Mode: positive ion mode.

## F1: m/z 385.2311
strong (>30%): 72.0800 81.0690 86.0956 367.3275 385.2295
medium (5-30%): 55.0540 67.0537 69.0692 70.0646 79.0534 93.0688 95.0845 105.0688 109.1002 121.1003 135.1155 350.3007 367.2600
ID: Low-mass fragments fit 86.0956 C5H12N+, 72.0800 C4H10N+, 70.0646 C4H8N+, 69.0692 C5H9+, 55.0540 C4H7+. tR 366 s.

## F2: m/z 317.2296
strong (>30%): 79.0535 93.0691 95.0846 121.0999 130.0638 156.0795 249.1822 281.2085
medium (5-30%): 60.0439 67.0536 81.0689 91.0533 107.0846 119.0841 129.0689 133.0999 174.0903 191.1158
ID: Losses from the precursor: 2 H2O to 281.2085. Low-mass fragments fit 60.0439 C2H6NO+. tR 370 s.

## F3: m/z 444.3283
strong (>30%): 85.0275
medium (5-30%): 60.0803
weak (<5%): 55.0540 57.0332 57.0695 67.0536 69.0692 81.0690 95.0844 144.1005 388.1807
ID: Best ion formula, uncertain: C24H46NO6+. This ion alone may not settle the call. Estimated probability 0.71. tR 370 s.
Peak assignments: 60.0803 = C3H10N+ | 85.0275 = C4H5O2+

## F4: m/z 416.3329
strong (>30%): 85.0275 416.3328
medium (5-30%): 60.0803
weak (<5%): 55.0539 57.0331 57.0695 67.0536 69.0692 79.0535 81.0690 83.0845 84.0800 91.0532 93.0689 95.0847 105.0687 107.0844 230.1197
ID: Ion C23H46NO5+, likely [M+H]+ of C23H45NO5; structure open. Class: Fatty Acyls. This scan alone may not settle the call. Estimated probability 0.83. tR 345 s.
Peak assignments: 60.0803 = C3H10N+ | 81.0690 = C6H9+ | 85.0275 = C4H5O2+ | 93.0689 = C7H9+ | 416.3328 = C23H46NO5+ (precursor)

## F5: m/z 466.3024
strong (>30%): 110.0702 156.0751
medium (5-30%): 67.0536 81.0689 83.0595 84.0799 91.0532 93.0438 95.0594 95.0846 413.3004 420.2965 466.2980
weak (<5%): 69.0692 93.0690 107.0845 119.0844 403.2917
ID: Ion C28H40N3O3+, likely [M+H]+ of C28H39N3O3; structure open. This scan alone may not settle the call. Estimated probability 0.72. tR 391 s.
Peak assignments: 67.0536 = C5H7+ | 69.0692 = C5H9+ | 81.0689 = C6H9+ | 83.0595 = C4H7N2+ | 84.0799 = C5H10N+ | 91.0532 = C7H7+ | 93.0438 = C5H5N2+ | 93.0690 = C7H9+ | 95.0594 = C5H7N2+ | 95.0846 = C7H11+ | 110.0702 = C5H8N3+ | 156.0751 = C6H10N3O2+ | 420.2965 = C27H38N3O+ (CH2O2 lost)

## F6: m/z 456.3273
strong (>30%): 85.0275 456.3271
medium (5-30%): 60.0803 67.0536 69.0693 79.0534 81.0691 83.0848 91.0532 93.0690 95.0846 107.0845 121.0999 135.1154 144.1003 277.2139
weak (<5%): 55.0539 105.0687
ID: Best ion formula, uncertain: C25H46NO6+. This scan alone may not settle the call. Estimated probability 0.68. tR 352 s.
Peak assignments: 55.0539 = C4H7+ | 60.0803 = C3H10N+ | 67.0536 = C5H7+ | 69.0693 = C5H9+ | 79.0534 = C6H7+ | 81.0691 = C6H9+ | 83.0848 = C6H11+ | 85.0275 = C4H5O2+ | 91.0532 = C7H7+ | 93.0690 = C7H9+ | 95.0846 = C7H11+ | 105.0687 = C8H9+ | 107.0845 = C8H11+ | 121.0999 = C9H13+ | 135.1154 = C10H15+ | 144.1003 = C7H14NO2+ | 277.2139 = C18H29O2+ | 456.3271 = C25H46NO6+ (precursor)

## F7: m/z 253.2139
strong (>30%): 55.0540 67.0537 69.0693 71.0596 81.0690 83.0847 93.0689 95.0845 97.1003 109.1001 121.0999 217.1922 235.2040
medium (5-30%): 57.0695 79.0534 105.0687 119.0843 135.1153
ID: Composition C16H29O2+; not identified further. Class: Fatty Acyls. Estimated probability 1.00. tR 383 s.
Peak assignments: 55.0540 = C4H7+ | 57.0695 = C4H9+ | 67.0537 = C5H7+ | 69.0693 = C5H9+ | 79.0534 = C6H7+ | 81.0690 = C6H9+ | 83.0847 = C6H11+ | 93.0689 = C7H9+ | 95.0845 = C7H11+ | 97.1003 = C7H13+ | 105.0687 = C8H9+ | 109.1001 = C8H13+ | 119.0843 = C9H11+ | 121.0999 = C9H13+ | 135.1153 = C10H15+ | 235.2040 = C16H27O+ (H2O lost)

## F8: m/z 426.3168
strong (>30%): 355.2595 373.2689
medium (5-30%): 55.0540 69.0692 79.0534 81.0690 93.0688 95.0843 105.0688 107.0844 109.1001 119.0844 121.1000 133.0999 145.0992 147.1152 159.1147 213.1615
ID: Tentatively cholic acid, CC(CCC(=O)O)C1CCC2C3C(O)CC4CC(O)CCC4(C)C3CC(O)C12C (C24H40O5, [M+NH4]+). Class: Steroids and steroid derivatives. Estimated probability 0.56. tR 373 s.
Chance of each structure for C24H40O5 [M+NH4]+: 56% cholic acid, CC(CCC(=O)O)C1CCC2C3C(O)CC4CC(O)CCC4(C)C3CC(O)C12C | 7% Muricholic acid, CC(CCC(=O)O)C1CCC2C3C(O)C(O)C4CC(O)CCC4(C)C3CCC12C | 37% not listed
Peak assignments: 55.0540 = C4H7+ | 69.0692 = C5H9+ | 79.0534 = C6H7+ | 81.0690 = C6H9+ | 93.0688 = C7H9+ | 95.0843 = C7H11+ | 105.0688 = C8H9+ | 107.0844 = C8H11+ | 109.1001 = C8H13+ | 119.0844 = C9H11+ | 121.1000 = C9H13+ | 133.0999 = C10H13+ | 145.0992 = C11H13+ | 147.1152 = C11H15+ | 213.1615 = C16H21+ | 355.2595 = C24H35O2+ (H9NO3 lost)

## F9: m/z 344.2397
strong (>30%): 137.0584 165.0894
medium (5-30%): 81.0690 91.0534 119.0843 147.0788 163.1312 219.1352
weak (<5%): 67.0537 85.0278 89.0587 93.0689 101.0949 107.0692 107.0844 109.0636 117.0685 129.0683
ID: Formula candidates: C18H34NO5+ (96% of fragment height). Low-mass fragments fit 163.1312 C8H19O3+. tR 387 s.

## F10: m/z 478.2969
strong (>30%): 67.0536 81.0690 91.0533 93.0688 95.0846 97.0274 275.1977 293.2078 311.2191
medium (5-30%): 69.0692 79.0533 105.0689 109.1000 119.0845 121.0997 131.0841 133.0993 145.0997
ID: Formula candidates: C30H40NO4+ (100% of fragment height). Low-mass fragments fit 69.0692 C5H9+. tR 344 s.

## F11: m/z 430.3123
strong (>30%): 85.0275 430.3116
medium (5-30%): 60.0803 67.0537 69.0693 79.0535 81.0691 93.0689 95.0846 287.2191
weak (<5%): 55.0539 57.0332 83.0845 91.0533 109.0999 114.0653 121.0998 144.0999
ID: Probably CAR 16:1;O2, C23H43NO6, as [M+H]+. Estimated probability 0.85. tR 338 s.
Peak assignments: 55.0539 = C4H7+ | 57.0332 = C3H5O+ | 60.0803 = C3H10N+ | 67.0537 = C5H7+ | 69.0693 = C5H9+ | 79.0535 = C6H7+ | 81.0691 = C6H9+ | 83.0845 = C6H11+ | 85.0275 = C4H5O2+ | 91.0533 = C7H7+ | 93.0689 = C7H9+ | 95.0846 = C7H11+ | 109.0999 = C8H13+ | 121.0998 = C9H13+ | 287.2191 = C16H31O4+ | 430.3116 = C23H44NO6+ (precursor)

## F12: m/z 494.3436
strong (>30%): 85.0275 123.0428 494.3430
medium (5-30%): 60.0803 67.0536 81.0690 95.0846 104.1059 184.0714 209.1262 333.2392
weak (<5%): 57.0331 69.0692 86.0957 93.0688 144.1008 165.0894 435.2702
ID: Ion C28H48NO6+, likely [M+H]+ of C28H47NO6; structure open. Class: Fatty Acyls. This scan alone may not settle the call. Estimated probability 0.84. tR 367 s.
Chance of each structure for C28H47NO6 [M+H]+: 16% C[N+](C)(C)CC(CC(=O)[O-])OC(=O)CCCCCCCCCCCCCCc1cc(O)cc(O)c1 (in silico) | 84% not listed
Peak assignments: 57.0331 = C3H5O+ | 60.0803 = C3H10N+ | 67.0536 = C5H7+ | 69.0692 = C5H9+ | 81.0690 = C6H9+ | 85.0275 = C4H5O2+ | 86.0957 = C5H12N+ | 93.0688 = C7H9+ | 95.0846 = C7H11+ | 104.1059 = C5H14NO+ | 123.0428 = C7H7O2+ | 144.1008 = C7H14NO2+ | 165.0894 = C10H13O2+ | 333.2392 = C21H33O3+ | 435.2702 = C25H39O6+ (C3H9N lost) | 494.3430 = C28H48NO6+ (precursor)

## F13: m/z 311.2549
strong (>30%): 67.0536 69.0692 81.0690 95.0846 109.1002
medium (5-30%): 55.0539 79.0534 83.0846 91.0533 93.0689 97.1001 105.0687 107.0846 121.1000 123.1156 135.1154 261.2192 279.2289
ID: Composition C19H35O3+; not identified further. This scan alone may not settle the call. Estimated probability 0.96. tR 365 s.
Peak assignments: 55.0539 = C4H7+ | 67.0536 = C5H7+ | 69.0692 = C5H9+ | 79.0534 = C6H7+ | 81.0690 = C6H9+ | 83.0846 = C6H11+ | 91.0533 = C7H7+ | 93.0689 = C7H9+ | 95.0846 = C7H11+ | 97.1001 = C7H13+ | 105.0687 = C8H9+ | 107.0846 = C8H11+ | 109.1002 = C8H13+ | 121.1000 = C9H13+ | 123.1156 = C9H15+ | 135.1154 = C10H15+ | 261.2192 = C18H29O+ (CH6O2 lost) | 279.2289 = C18H31O2+ (CH4O lost)

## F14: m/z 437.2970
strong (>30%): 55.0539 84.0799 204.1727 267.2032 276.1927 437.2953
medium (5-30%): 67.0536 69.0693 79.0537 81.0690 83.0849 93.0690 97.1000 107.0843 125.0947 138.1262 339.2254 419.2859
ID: Ion C24H41N2O5+, likely [M+H]+ of C24H40N2O5; structure open. Estimated probability 0.87. tR 349 s.
Peak assignments: 55.0539 = C4H7+ | 67.0536 = C5H7+ | 69.0693 = C5H9+ | 79.0537 = C6H7+ | 81.0690 = C6H9+ | 83.0849 = C6H11+ | 84.0799 = C5H10N+ | 93.0690 = C7H9+ | 97.1000 = C7H13+ | 107.0843 = C8H11+ | 125.0947 = C8H13O+ | 138.1262 = C9H16N+ | 204.1727 = C14H22N+ | 339.2254 = C18H31N2O4+ (C6H10O lost) | 419.2859 = C24H39N2O4+ (H2O lost)

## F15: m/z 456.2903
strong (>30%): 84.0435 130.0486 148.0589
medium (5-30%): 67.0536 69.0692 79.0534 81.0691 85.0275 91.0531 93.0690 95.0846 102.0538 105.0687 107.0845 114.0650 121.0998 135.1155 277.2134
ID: Ion C24H42NO7+, likely [M+H]+ of C24H41NO7; structure open. Estimated probability 0.77. tR 358 s.
Chance of each structure for C24H41NO7 [M+H]+: 6% COC(=O)CCCCCCCC=CCCCCCCCC(=O)NC(CCC(=O)O)C(=O)O (in silico) | 94% not listed
Peak assignments: 67.0536 = C5H7+ | 69.0692 = C5H9+ | 79.0534 = C6H7+ | 81.0691 = C6H9+ | 84.0435 = C4H6NO+ | 85.0275 = C4H5O2+ | 91.0531 = C7H7+ | 93.0690 = C7H9+ | 95.0846 = C7H11+ | 102.0538 = C4H8NO2+ | 105.0687 = C8H9+ | 107.0845 = C8H11+ | 121.0998 = C9H13+ | 130.0486 = C5H8NO3+ | 135.1155 = C10H15+ | 148.0589 = C5H10NO4+ | 277.2134 = C18H29O2+

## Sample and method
Source: Mus musculus
Acquired on: Q Exactive
Sample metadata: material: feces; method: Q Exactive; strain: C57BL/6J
Data set: Hyperglycemic Gut Antibiotic Resilience
Repository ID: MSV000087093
